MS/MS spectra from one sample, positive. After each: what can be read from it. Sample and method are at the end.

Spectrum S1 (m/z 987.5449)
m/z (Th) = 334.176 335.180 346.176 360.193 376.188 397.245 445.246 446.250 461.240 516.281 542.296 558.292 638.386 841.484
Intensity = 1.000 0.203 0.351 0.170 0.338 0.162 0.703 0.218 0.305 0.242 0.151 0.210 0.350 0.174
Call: Losses from the precursor: C6H10O4 to 841.484. Observed at 307 s.

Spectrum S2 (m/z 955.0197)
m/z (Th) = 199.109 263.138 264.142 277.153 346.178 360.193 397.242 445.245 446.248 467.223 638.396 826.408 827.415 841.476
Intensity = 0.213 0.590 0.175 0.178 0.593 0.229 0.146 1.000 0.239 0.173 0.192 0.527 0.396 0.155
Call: Unknown. Observed at 315 s.

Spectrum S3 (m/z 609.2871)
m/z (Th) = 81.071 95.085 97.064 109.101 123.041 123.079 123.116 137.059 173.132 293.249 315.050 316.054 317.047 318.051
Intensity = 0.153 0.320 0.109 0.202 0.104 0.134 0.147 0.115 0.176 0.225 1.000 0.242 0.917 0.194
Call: Low-mass fragments fit 109.101 C8H13+, 95.085 C7H11+, 81.071 C6H9+. Observed at 321 s.

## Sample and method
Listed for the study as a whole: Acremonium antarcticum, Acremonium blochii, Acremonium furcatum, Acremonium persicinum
MS platform: impact HD
Preparation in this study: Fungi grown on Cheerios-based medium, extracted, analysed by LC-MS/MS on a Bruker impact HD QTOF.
Method: LC-MS/MS, Bruker impact HD
Medium: Cheerios-based medium
Title: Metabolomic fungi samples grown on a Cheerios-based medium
